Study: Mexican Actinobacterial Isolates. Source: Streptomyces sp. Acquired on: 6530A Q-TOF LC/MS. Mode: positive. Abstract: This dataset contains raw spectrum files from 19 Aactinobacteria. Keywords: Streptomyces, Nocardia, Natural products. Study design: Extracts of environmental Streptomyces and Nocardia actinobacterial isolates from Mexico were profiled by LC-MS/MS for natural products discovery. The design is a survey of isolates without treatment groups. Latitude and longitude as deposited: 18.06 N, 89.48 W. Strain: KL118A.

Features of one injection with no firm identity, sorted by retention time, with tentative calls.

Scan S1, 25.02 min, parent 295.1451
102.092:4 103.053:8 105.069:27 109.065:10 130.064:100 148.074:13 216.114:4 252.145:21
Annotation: Best ion formula, uncertain: C18H19N2O2+.

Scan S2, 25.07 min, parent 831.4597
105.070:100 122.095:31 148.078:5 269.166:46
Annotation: Best ion formula, uncertain: C52H59N6O4+. This ion alone may not settle the call.

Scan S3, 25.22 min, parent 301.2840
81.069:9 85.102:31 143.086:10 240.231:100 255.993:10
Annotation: Fragments: 240.231 C15H30NO+, 85.102 C6H13+, 81.069 C6H9+. Tentatively lauramidopropyl dimethylamine oxide, CCCCCCCCCCCC(=O)NCCC[N+](C)(C)[O-] or a related isomer (C17H36N2O2, [M+H]+).
Candidates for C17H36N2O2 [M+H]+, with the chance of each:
63% lauramidopropyl dimethylamine oxide, CCCCCCCCCCCC(=O)NCCC[N+](C)(C)[O-]
37% something else

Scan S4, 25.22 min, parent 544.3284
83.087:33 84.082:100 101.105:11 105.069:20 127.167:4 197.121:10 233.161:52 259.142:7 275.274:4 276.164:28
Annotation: Fragments with one fitting formula: 101.105 C5H13N2+, 84.082 C5H10N+. Possible markers: 84.082 (lysine or pipecolate immonium).

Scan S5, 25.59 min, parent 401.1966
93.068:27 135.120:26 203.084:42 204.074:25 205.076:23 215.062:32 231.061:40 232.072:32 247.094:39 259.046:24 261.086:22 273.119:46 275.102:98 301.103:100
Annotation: Best ion formula, uncertain: C23H29O6+. This scan alone may not settle the call. Much of the strong signal is not assigned to this ion.

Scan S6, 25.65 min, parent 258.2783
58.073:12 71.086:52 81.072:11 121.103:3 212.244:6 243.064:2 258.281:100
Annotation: Best ion formula, uncertain: C16H36NO+.

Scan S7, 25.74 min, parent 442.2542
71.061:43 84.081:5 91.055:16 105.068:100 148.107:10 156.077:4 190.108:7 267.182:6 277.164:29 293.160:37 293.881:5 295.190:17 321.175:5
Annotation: Candidate ion formulas, none certain: C21H36N3O7+ (87% of fragment height). Fragments with one fitting formula: 84.081 C5H10N+, 71.061 C3H7N2+.

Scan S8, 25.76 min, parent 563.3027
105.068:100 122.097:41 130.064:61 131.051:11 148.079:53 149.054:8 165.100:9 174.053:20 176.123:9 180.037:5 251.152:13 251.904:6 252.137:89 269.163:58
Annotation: Assigned ions: 269.163 C17H21N2O+, 252.137 C17H18NO+, 174.053 C10H8NO2+, 130.064 C9H8N+, 122.097 C8H12N+, 105.068 C8H9+. Best ion formula, uncertain: C35H39N4O3+. Class: Benzene and substituted derivatives.
Candidates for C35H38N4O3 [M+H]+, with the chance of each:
22% O=C(NCCc1ccccc1C(=O)NCCc1ccccc1)NCCc1ccccc1C(=O)NCCc1ccccc1
18% O=C(NCCc1ccccc1)NCCc1ccccc1C(=O)NCCc1ccccc1C(=O)NCCc1ccccc1
60% something else

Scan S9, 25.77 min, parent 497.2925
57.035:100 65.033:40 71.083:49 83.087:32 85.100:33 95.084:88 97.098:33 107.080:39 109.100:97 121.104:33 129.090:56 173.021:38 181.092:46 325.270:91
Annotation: Fragments with one fitting formula: 85.100 C6H13+, 71.083 C5H11+, 57.035 C3H5O+.

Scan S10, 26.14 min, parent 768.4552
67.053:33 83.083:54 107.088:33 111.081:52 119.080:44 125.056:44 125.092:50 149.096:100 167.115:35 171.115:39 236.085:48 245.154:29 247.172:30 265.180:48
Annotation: Fragments with one fitting formula: 111.081 C7H11O+.

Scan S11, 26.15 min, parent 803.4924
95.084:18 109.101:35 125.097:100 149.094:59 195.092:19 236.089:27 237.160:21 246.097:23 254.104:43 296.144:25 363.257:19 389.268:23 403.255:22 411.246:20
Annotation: Fragments with one fitting formula: 109.101 C8H13+.

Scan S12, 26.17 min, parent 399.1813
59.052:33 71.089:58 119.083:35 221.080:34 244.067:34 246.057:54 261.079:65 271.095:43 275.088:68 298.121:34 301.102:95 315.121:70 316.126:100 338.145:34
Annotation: No annotation.

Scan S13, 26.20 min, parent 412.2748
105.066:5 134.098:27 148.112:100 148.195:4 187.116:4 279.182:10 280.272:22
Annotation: Unassigned.

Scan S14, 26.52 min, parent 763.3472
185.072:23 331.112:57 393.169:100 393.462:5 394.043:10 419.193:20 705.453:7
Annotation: Tentatively Furaquinocin C, COC1=C(C)C(=O)c2c(cc(O)c3c2OC(C)C3(C)CCC=C(C)C)C1=O (C22H26O5, [2M+Na]+). Class: Naphthofurans. This ion alone may not settle the call.

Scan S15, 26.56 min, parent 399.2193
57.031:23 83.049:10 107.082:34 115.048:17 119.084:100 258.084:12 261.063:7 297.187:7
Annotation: Candidate ion formulas, none certain: C22H28FN4O2+ (93% of fragment height). Fragments with one fitting formula: 115.048 C4H7N2O2+, 57.031 C3H5O+.

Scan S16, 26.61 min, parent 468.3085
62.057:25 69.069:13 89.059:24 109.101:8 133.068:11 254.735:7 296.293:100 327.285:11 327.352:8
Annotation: Fragment formulas: 327.285 C20H39O3+, 296.293 C19H38NO+, 89.059 C4H9O2+, 69.069 C5H9+. Best ion formula, uncertain: C22H47NO7P+. Class: Glycerophospholipids.

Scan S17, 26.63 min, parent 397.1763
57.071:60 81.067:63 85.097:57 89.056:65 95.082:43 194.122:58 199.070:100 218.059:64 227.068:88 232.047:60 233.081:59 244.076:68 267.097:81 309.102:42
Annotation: Fragments with one fitting formula: 57.071 C4H9+.

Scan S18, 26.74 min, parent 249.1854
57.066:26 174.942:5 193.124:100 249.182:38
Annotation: Best ion formula, uncertain: C14H26NaO2+. This ion alone may not settle the call. Much of the strong signal is not assigned to this ion.

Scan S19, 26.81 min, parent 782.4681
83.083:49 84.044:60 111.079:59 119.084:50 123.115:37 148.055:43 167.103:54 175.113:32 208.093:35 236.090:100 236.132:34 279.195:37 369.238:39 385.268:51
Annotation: Fragments: 236.090 C12H14NO4+, 111.079 C7H11O+. Best ion formula, uncertain: C41H68NO13+.

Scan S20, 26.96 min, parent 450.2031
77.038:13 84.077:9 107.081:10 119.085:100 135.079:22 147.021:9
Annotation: Candidate ion formulas, none certain: C25H28N3O5+ (83% of fragment height).

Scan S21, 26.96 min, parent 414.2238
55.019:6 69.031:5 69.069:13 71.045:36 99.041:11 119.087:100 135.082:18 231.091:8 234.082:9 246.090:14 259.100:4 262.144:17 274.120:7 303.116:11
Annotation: Best ion formula, uncertain: C24H32NO5+. This ion alone may not settle the call. Much of the strong signal is not assigned to this ion.

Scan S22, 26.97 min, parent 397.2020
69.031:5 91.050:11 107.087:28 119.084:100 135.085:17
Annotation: Best ion formula, uncertain: C24H29O5+.

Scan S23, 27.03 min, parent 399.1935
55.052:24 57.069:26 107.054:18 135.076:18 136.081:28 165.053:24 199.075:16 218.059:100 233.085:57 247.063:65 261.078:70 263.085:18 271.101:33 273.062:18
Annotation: Fragments with one fitting formula: 57.069 C4H9+, 55.052 C4H7+.

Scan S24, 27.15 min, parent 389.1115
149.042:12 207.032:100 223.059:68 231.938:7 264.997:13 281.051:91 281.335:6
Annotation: Reads as siloxane background ion.

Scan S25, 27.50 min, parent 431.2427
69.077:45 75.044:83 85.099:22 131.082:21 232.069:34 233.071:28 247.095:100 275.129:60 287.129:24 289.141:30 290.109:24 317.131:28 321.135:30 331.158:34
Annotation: Fragments with one fitting formula: 85.099 C6H13+, 75.044 C3H7O2+.

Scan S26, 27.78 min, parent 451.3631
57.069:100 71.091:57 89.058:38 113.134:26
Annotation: Best ion formula, uncertain: C24H51O7+.
Candidates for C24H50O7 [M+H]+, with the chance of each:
38% Hexaethylene glycol monododecyl ether, CCCCCCCCCCCCOCCOCCOCCOCCOCCOCCO
62% something else

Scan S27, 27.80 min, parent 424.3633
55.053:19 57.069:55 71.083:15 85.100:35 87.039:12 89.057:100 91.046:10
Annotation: Assigned ions: 85.100 C6H13+, 57.069 C4H9+, 55.053 C4H7+. Ion formula C22H50NO6+; adduct and structure open. Class: Organooxygen compounds.

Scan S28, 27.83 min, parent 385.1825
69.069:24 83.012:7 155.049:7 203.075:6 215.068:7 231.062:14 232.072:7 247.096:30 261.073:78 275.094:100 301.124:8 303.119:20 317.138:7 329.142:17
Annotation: Fragments with one fitting formula: 69.069 C5H9+.

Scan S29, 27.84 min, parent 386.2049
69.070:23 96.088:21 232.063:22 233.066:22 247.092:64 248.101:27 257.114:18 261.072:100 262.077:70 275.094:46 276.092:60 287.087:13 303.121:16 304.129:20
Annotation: Best ion formula, uncertain: C23H29O5+. What was isolated is the M+1 isotope of that ion.
